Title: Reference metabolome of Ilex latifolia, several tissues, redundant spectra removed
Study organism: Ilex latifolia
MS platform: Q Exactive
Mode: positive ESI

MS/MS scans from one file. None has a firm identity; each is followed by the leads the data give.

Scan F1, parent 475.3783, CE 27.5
mz: 55.0551, int: 3059 "C4H7+"
mz: 67.0551, int: 4580 "C5H7+"
mz: 69.0707, int: 3450 "C5H9+"
mz: 79.0549, int: 4951 "C6H7+"
mz: 81.0706, int: 7358 "C6H9+"
mz: 83.0498, int: 2200 "C5H7O+"
mz: 83.0861, int: 2030 "C6H11+"
mz: 91.0549, int: 5391 "C7H7+"
mz: 93.0705, int: 7549 "C7H9+"
mz: 95.0496, int: 1780 "C6H7O+"
mz: 95.0861, int: 9692 "C7H11+"
mz: 105.0703, int: 6099 "C8H9+"
mz: 107.0498, int: 1720 "C7H7O+"
mz: 107.0860, int: 8652 "C8H11+"
mz: 109.1016, int: 5552 "C8H13+"
mz: 119.0859, int: 7310 "C9H11+"
mz: 121.1014, int: 7100 "C9H13+"
mz: 123.1171, int: 2000 "C9H15+"
mz: 131.0858, int: 2170 "C10H11+"
mz: 133.1014, int: 6030 "C10H13+"
mz: 135.1170, int: 5288 "C10H15+"
mz: 145.1011, int: 3130 "C11H13+"
mz: 147.1169, int: 5010 "C11H15+"
mz: 149.1327, int: 2310 "C11H17+"
mz: 161.1326, int: 2971 "C12H17+"
mz: 163.1114, int: 1949 "C11H15O+"
mz: 163.1480, int: 2600 "C12H19+"
mz: 175.1479, int: 1740 "C13H19+"
mz: 189.1640, int: 3970 "C14H21+"
mz: 191.1795, int: 6558 "C14H23+"
mz: 201.1636, int: 1860 "C15H21+"
mz: 203.1797, int: 4890 "C15H23+"
mz: 249.1839, int: 1770
mz: 411.3633, int: 2010 "C29H47O+"
mz: 429.3746, int: 2390 "C29H49O2+"
mz: 439.3596, int: 10000
ID: Composition C30H51O4+; not identified further.

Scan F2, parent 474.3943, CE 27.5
mz: 55.0550, int: 2250 "C4H7+"
mz: 57.0707, int: 2981 "C4H9+"
mz: 67.0548, int: 2469 "C5H7+"
mz: 69.0706, int: 5508 "C5H9+"
mz: 81.0706, int: 5200 "C6H9+"
mz: 93.0705, int: 5088 "C7H9+"
mz: 95.0860, int: 10000 "C7H11+"
mz: 105.0699, int: 2030 "C8H9+"
mz: 107.0859, int: 3811 "C8H11+"
mz: 109.1014, int: 4629 "C8H13+"
mz: 115.0758, int: 3169 "C6H11O2+"
mz: 121.1015, int: 4751 "C9H13+"
mz: 123.9537, int: 2250
mz: 127.9171, int: 2839
mz: 133.1017, int: 2610 "C10H13+"
mz: 140.8560, int: 2130
mz: 151.0370, int: 2781
mz: 165.0911, int: 6382 "C10H13O2+"
mz: 166.0942, int: 3291
mz: 166.8748, int: 2010
mz: 203.1786, int: 2170
mz: 250.0629, int: 5518
mz: 254.8969, int: 2090
mz: 306.1224, int: 3721
mz: 325.2879, int: 3159
mz: 362.1877, int: 7769
mz: 418.2505, int: 3420
mz: 439.3550, int: 7480
mz: 456.3492, int: 2690
ID: C30H52NO3+; most likely C30H48O3 as [M+NH4]+. No structure assigned.

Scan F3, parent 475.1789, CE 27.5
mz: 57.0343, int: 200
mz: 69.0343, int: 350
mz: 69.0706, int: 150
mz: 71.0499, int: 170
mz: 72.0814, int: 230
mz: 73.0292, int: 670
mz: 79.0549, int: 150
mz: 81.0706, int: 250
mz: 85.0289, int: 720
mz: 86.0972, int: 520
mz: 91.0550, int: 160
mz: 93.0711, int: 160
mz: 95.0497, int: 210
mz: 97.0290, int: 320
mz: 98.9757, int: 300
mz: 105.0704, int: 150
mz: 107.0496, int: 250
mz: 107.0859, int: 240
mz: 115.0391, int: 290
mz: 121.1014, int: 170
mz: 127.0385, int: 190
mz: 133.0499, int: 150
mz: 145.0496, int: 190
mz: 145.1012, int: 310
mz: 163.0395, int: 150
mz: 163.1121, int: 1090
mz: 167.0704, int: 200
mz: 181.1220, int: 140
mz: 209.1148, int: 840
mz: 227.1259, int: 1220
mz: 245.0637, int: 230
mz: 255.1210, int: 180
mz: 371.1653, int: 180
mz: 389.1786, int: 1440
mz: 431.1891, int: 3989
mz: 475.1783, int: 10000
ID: Losses from the precursor: CO2 to 431.1891, C3H2O3 to 389.1786. By mass alone: 163.1121 C11H15O+, 145.1012 C11H13+, 115.0391 C5H7O3+, 107.0859 C8H11+, 107.0496 C7H7O+, 97.0290 C5H5O2+, 95.0497 C6H7O+, 85.0289 C4H5O2+.

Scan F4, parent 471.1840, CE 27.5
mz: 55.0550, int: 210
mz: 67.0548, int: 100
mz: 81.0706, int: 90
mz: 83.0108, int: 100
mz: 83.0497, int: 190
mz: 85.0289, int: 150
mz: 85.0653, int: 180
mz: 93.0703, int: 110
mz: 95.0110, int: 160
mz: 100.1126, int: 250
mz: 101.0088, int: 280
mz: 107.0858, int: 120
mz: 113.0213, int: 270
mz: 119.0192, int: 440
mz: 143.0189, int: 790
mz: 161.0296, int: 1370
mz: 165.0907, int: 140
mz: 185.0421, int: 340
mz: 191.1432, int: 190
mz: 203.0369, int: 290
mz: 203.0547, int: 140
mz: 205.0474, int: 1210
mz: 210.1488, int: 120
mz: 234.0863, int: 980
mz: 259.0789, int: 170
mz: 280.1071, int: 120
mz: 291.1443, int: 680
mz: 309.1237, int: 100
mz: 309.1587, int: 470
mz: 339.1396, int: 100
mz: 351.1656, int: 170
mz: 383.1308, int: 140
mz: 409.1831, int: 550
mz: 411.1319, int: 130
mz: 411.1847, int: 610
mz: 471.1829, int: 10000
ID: By mass alone: 107.0858 C8H11+, 100.1126 C6H14N+, 93.0703 C7H9+, 85.0653 C5H9O+, 85.0289 C4H5O2+, 83.0497 C5H7O+, 67.0548 C5H7+.

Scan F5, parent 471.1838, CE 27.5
mz: 55.0550, int: 120 "C4H7+"
mz: 69.0342, int: 70 "C4H5O+"
mz: 83.0109, int: 90 "C2H4NaO2+"
mz: 83.0860, int: 60 "C6H11+"
mz: 95.0108, int: 160 "C3H4NaO2+"
mz: 98.9758, int: 100
mz: 100.1124, int: 600
mz: 113.0210, int: 120 "C3H6NaO3+"
mz: 116.9856, int: 70
mz: 143.0179, int: 50
mz: 157.0455, int: 50
mz: 161.0300, int: 90
mz: 163.0390, int: 160 "C9H7O3+"
mz: 178.0499, int: 100
mz: 179.0971, int: 50
mz: 182.1544, int: 180
mz: 183.8289, int: 70
mz: 185.0421, int: 330 "C6H10NaO5+"
mz: 189.0520, int: 110 "C9H10NaO3+"
mz: 201.0380, int: 80 "C6H10NaO6+"
mz: 203.0530, int: 80 "C6H12NaO6+"
mz: 209.1652, int: 130
mz: 210.1489, int: 200
mz: 219.0632, int: 180 "C10H12NaO4+"
mz: 234.0862, int: 1370 "C11H15NaO4+•"
mz: 259.0790, int: 170 "C9H16NaO7+"
mz: 277.1056, int: 150 "C13H18NaO5+"
mz: 309.1320, int: 180 "C14H22NaO6+"
mz: 440.1629, int: 70
mz: 441.1726, int: 230
mz: 471.1838, int: 10000 "C20H32NaO11+ precursor"
ID: Best ion formula, uncertain: C20H32NaO11+. The call may need more than this one scan.
Structure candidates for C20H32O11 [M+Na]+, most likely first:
  COc1cc(OC(CO)COC2OC(CO)C(O)C(O)C2O)c(OC)cc1CCCO (0.14)
  COc1cc(CCCO)cc(OC)c1OC(CO)COC1OC(CO)C(O)C(O)C1O (in silico) (0.08)
  not listed (0.78)

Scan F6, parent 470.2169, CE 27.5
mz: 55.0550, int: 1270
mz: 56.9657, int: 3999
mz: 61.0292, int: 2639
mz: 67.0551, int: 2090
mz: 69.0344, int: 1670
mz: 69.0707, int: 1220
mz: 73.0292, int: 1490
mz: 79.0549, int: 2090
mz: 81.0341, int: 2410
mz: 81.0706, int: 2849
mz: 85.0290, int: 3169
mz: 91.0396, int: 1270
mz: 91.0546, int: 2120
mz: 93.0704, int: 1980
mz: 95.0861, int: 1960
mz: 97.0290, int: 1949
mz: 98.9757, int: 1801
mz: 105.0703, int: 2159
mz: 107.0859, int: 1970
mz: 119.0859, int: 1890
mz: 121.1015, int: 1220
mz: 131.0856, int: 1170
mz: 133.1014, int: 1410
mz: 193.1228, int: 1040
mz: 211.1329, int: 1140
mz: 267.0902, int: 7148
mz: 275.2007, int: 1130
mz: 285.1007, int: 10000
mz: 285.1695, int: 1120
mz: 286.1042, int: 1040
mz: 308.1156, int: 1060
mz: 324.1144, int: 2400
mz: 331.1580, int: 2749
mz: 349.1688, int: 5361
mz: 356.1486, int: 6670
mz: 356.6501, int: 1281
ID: By mass alone: 133.1014 C10H13+, 131.0856 C10H11+, 121.1015 C9H13+, 119.0859 C9H11+, 107.0859 C8H11+, 105.0703 C8H9+, 97.0290 C5H5O2+, 95.0861 C7H11+, 93.0704 C7H9+, 91.0546 C7H7+, 91.0396 C3H7O3+, 85.0290 C4H5O2+, 81.0341 C5H5O+.

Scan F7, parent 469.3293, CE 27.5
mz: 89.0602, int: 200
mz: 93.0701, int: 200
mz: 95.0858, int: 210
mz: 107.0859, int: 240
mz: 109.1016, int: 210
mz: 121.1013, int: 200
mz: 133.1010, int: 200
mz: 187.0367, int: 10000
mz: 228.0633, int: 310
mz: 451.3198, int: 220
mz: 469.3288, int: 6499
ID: Candidate ion formulas, none certain: C23H50O7P+, score 0.73; C28H46NaO4+, score 0.14. If right, neutral C23H49O7P, [M+H]+.

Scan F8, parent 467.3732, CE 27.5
mz: 55.0551, int: 1620 "C4H7+"
mz: 57.0708, int: 3459 "C4H9+"
mz: 59.0500, int: 420 "C3H7O+"
mz: 67.0551, int: 10000 "C5H7+"
mz: 69.0707, int: 1160 "C5H9+"
mz: 71.0863, int: 2419 "C5H11+"
mz: 79.0549, int: 620 "C6H7+"
mz: 81.0706, int: 3840 "C6H9+"
mz: 83.0863, int: 1610 "C6H11+"
mz: 85.0653, int: 460 "C5H9O+"
mz: 85.1017, int: 930 "C6H13+"
mz: 91.0547, int: 1210 "C7H7+"
mz: 93.0705, int: 1600 "C7H9+"
mz: 95.0861, int: 3369 "C7H11+"
mz: 97.1016, int: 830 "C7H13+"
mz: 105.0705, int: 900 "C8H9+"
mz: 107.0860, int: 1560 "C8H11+"
mz: 109.1016, int: 7402 "C8H13+"
mz: 111.0808, int: 470 "C7H11O+"
mz: 119.0858, int: 1360 "C9H11+"
mz: 121.1015, int: 660 "C9H13+"
mz: 123.1172, int: 730 "C9H15+"
mz: 131.0857, int: 690 "C10H11+"
mz: 133.1012, int: 740 "C10H13+"
mz: 135.1169, int: 590 "C10H15+"
mz: 137.0959, int: 450 "C9H13O+"
mz: 145.1016, int: 730 "C11H13+"
mz: 147.1173, int: 530 "C11H15+"
mz: 155.1064, int: 440 "C9H15O2+"
mz: 157.1014, int: 510 "C12H13+"
mz: 159.1169, int: 600 "C12H15+"
mz: 173.1178, int: 2410 "C9H17O3+"
mz: 239.2366, int: 820 "C16H31O+"
mz: 421.3083, int: 550
mz: 449.3031, int: 520
mz: 467.3713, int: 6650 "C28H51O5+ precursor"
ID: Best ion formula, uncertain: C28H51O5+.

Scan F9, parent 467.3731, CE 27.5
mz: 55.0551, int: 1331 "C4H7+"
mz: 57.0344, int: 290
mz: 57.0708, int: 4189 "C4H9+"
mz: 59.0499, int: 410 "C3H7O+"
mz: 65.0394, int: 280
mz: 67.0551, int: 9980 "C5H7+"
mz: 69.0706, int: 1100 "C5H9+"
mz: 69.8880, int: 390
mz: 71.0499, int: 350
mz: 71.0863, int: 2681 "C5H11+"
mz: 79.0549, int: 480 "C6H7+"
mz: 81.0706, int: 2849 "C6H9+"
mz: 83.0863, int: 1770 "C6H11+"
mz: 85.0654, int: 360
mz: 85.1019, int: 1470 "C6H13+"
mz: 89.0603, int: 220
mz: 91.0548, int: 1050 "C7H7+"
mz: 93.0705, int: 700 "C7H9+"
mz: 95.0861, int: 3091 "C7H11+"
mz: 97.1016, int: 560 "C7H13+"
mz: 98.9845, int: 280
mz: 105.0703, int: 280
mz: 107.0858, int: 420 "C8H11+"
mz: 109.1016, int: 7778 "C8H13+"
mz: 111.0808, int: 400 "C7H11O+"
mz: 119.0858, int: 860 "C9H11+"
mz: 121.1016, int: 320
mz: 123.1172, int: 550 "C9H15+"
mz: 133.1015, int: 650 "C10H13+"
mz: 137.0963, int: 210
mz: 137.1327, int: 320
mz: 155.1064, int: 590 "C9H15O2+"
mz: 173.1175, int: 2410 "C9H17O3+"
mz: 239.2367, int: 770 "C16H31O+"
mz: 313.2744, int: 370
mz: 467.3732, int: 10000 "C28H51O5+ precursor"
ID: Best ion formula, uncertain: C28H51O5+.

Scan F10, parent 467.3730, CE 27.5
mz: 55.0551, int: 1570 "C4H7+"
mz: 57.0708, int: 3799 "C4H9+"
mz: 59.0499, int: 470 "C3H7O+"
mz: 59.0611, int: 360
mz: 67.0551, int: 10000 "C5H7+"
mz: 69.0707, int: 1500 "C5H9+"
mz: 70.0421, int: 530
mz: 71.0499, int: 330
mz: 71.0864, int: 2300 "C5H11+"
mz: 79.0551, int: 550 "C6H7+"
mz: 81.0706, int: 3679 "C6H9+"
mz: 83.0862, int: 1510 "C6H11+"
mz: 85.1019, int: 1440 "C6H13+"
mz: 91.0547, int: 870 "C7H7+"
mz: 93.0706, int: 770 "C7H9+"
mz: 95.0861, int: 2959 "C7H11+"
mz: 97.1016, int: 670 "C7H13+"
mz: 105.0703, int: 420 "C8H9+"
mz: 107.0860, int: 880 "C8H11+"
mz: 109.1016, int: 8149 "C8H13+"
mz: 119.0861, int: 990 "C9H11+"
mz: 121.1014, int: 340
mz: 123.0806, int: 320
mz: 123.1170, int: 760 "C9H15+"
mz: 131.0856, int: 320
mz: 133.1015, int: 390
mz: 137.0964, int: 360
mz: 137.1327, int: 310
mz: 145.1017, int: 500 "C11H13+"
mz: 155.1068, int: 510 "C9H15O2+"
mz: 157.1012, int: 310
mz: 159.1170, int: 420 "C12H15+"
mz: 173.1177, int: 2469 "C9H17O3+"
mz: 173.1326, int: 400 "C13H17+"
mz: 239.2370, int: 810 "C16H31O+"
mz: 467.3736, int: 7720 "C28H51O5+ precursor"
ID: Best ion formula, uncertain: C28H51O5+.

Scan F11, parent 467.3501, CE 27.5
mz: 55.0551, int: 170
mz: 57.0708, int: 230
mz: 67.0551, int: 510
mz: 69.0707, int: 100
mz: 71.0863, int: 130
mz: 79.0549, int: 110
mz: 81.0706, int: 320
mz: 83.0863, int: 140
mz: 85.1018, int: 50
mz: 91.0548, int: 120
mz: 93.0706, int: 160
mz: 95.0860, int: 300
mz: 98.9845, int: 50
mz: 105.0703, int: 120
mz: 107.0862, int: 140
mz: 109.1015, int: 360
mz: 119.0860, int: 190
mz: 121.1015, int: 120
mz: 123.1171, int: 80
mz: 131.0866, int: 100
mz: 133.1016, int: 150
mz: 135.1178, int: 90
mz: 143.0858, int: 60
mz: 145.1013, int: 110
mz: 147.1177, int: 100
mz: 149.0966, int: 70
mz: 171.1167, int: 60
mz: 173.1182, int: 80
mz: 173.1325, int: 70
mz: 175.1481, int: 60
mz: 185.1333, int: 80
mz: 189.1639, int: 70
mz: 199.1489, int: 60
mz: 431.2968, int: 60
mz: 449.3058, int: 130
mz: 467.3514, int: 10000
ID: By mass alone: 173.1325 C13H17+, 171.1167 C13H15+, 149.0966 C10H13O+, 145.1013 C11H13+, 143.0858 C11H11+, 133.1016 C10H13+, 123.1171 C9H15+, 121.1015 C9H13+, 119.0860 C9H11+, 109.1015 C8H13+, 107.0862 C8H11+, 105.0703 C8H9+, 95.0860 C7H11+, 91.0548 C7H7+, 85.1018 C6H13+, 79.0549 C6H7+.

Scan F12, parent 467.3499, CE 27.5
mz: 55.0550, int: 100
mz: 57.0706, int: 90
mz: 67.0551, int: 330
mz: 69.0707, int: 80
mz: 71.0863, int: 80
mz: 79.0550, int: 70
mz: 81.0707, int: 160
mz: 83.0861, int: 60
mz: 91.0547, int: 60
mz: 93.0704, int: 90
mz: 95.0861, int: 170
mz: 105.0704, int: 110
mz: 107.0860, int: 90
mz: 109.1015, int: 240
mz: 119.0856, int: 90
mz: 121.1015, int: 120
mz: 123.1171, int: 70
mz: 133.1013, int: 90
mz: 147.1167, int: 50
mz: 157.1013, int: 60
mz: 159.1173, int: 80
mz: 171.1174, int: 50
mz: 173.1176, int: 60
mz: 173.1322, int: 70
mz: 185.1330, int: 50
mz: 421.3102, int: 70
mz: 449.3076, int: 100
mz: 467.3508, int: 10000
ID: By mass alone: 173.1176 C9H17O3+, 171.1174 C13H15+, 159.1173 C12H15+, 157.1013 C12H13+, 147.1167 C11H15+, 133.1013 C10H13+, 123.1171 C9H15+, 121.1015 C9H13+, 119.0856 C9H11+, 109.1015 C8H13+, 107.0860 C8H11+, 105.0704 C8H9+, 95.0861 C7H11+, 93.0704 C7H9+, 91.0547 C7H7+, 83.0861 C6H11+.

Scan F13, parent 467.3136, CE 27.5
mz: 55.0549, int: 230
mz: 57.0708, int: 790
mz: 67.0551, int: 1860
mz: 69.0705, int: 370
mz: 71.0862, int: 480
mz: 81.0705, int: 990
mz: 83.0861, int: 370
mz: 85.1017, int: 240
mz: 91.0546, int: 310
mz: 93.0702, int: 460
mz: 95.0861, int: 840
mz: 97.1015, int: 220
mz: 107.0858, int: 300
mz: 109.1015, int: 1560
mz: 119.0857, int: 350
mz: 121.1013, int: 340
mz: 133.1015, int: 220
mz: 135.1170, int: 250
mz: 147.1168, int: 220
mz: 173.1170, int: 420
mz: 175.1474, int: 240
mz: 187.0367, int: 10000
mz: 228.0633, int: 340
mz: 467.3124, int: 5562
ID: Candidate ion formulas, none certain: C23H48O7P+, score 0.86. If right, neutral C23H47O7P, [M+H]+. Under C23H48O7P+: assigned ions: 187.0367 C4H12O6P+, 173.1170 C9H17O3+, 109.1015 C8H13+, 95.0861 C7H11+, 93.0702 C7H9+, 81.0705 C6H9+, 71.0862 C5H11+, 67.0551 C5H7+, 57.0708 C4H9+.

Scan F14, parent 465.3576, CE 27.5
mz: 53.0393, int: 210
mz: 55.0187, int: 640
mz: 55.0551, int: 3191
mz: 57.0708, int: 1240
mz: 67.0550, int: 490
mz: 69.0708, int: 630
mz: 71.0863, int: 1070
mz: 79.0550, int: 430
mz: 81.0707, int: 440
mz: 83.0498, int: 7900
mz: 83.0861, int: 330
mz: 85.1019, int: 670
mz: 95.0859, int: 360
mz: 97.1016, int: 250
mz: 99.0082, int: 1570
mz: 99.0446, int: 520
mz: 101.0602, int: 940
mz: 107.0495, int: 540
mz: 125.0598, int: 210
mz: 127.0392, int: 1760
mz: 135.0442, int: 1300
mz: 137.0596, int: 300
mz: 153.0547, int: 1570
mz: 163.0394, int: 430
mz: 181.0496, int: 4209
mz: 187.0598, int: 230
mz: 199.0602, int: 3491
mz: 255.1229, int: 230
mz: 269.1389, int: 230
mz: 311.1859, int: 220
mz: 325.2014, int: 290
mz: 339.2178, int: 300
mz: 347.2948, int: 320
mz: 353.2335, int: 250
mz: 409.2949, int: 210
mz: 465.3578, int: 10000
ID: By mass alone: 153.0547 C8H9O3+, 127.0392 C6H7O3+, 107.0495 C7H7O+, 101.0602 C5H9O2+, 99.0446 C5H7O2+, 99.0082 C4H3O3+.

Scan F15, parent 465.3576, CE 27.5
mz: 53.0394, int: 230
mz: 55.0188, int: 890 "C3H3O+"
mz: 55.0551, int: 3279 "C4H7+"
mz: 57.0708, int: 1260 "C4H9+"
mz: 67.0551, int: 540 "C5H7+"
mz: 69.0707, int: 600 "C5H9+"
mz: 71.0863, int: 1170 "C5H11+"
mz: 79.0549, int: 430 "C6H7+"
mz: 81.0705, int: 520 "C6H9+"
mz: 83.0498, int: 8232 "C5H7O+"
mz: 83.0862, int: 410 "C6H11+"
mz: 85.1020, int: 600 "C6H13+"
mz: 95.0860, int: 410 "C7H11+"
mz: 97.1017, int: 340 "C7H13+"
mz: 99.0082, int: 1630 "C4H3O3+"
mz: 99.0446, int: 470 "C5H7O2+"
mz: 101.0602, int: 1200 "C5H9O2+"
mz: 107.0496, int: 720 "C7H7O+"
mz: 107.0860, int: 280
mz: 109.0651, int: 260
mz: 111.0446, int: 210
mz: 125.0600, int: 240
mz: 127.0391, int: 2180 "C6H7O3+"
mz: 135.0443, int: 1450 "C8H7O2+"
mz: 137.0604, int: 260
mz: 153.0547, int: 1750 "C8H9O3+"
mz: 163.0385, int: 490 "C9H7O3+"
mz: 181.0497, int: 4751 "C9H9O4+"
mz: 187.0601, int: 220
mz: 199.0602, int: 3440 "C9H11O5+"
mz: 269.1380, int: 230
mz: 325.1997, int: 290
mz: 347.2948, int: 300
mz: 353.2320, int: 290
mz: 409.2951, int: 260
mz: 465.3577, int: 10000 "C28H49O5+ precursor"
ID: Best ion formula, uncertain: C28H49O5+. The call may need more than this one scan.

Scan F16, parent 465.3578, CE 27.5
mz: 55.0187, int: 880 "C3H3O+"
mz: 55.0551, int: 4409 "C4H7+"
mz: 57.0708, int: 2340 "C4H9+"
mz: 67.0550, int: 820 "C5H7+"
mz: 69.0707, int: 1801 "C5H9+"
mz: 71.0864, int: 2100 "C5H11+"
mz: 79.0548, int: 930 "C6H7+"
mz: 81.0705, int: 1960 "C6H9+"
mz: 83.0499, int: 8550 "C5H7O+"
mz: 83.0862, int: 850 "C6H11+"
mz: 85.1018, int: 1110 "C6H13+"
mz: 93.0704, int: 650 "C7H9+"
mz: 95.0861, int: 1010 "C7H11+"
mz: 97.1019, int: 960 "C7H13+"
mz: 99.0082, int: 2159 "C4H3O3+"
mz: 99.0442, int: 610 "C5H7O2+"
mz: 101.0605, int: 1050 "C5H9O2+"
mz: 107.0495, int: 590 "C7H7O+"
mz: 107.0860, int: 480 "C8H11+"
mz: 109.0650, int: 430 "C7H9O+"
mz: 109.1015, int: 580 "C8H13+"
mz: 111.0443, int: 480 "C6H7O2+"
mz: 111.1171, int: 490 "C8H15+"
mz: 119.0858, int: 340
mz: 125.0598, int: 500 "C7H9O2+"
mz: 127.0392, int: 1639 "C6H7O3+"
mz: 135.0439, int: 1591 "C8H7O2+"
mz: 137.0599, int: 2900 "C8H9O2+"
mz: 139.0755, int: 440 "C8H11O2+"
mz: 151.0390, int: 780 "C8H7O3+"
mz: 153.0549, int: 2209 "C8H9O3+"
mz: 163.0391, int: 510 "C9H7O3+"
mz: 169.0497, int: 400 "C8H9O4+"
mz: 181.0497, int: 3040 "C9H9O4+"
mz: 199.0603, int: 5322 "C9H11O5+"
mz: 465.3577, int: 10000 "C28H49O5+ precursor"
ID: Best ion formula, uncertain: C28H49O5+. The call may need more than this one scan.
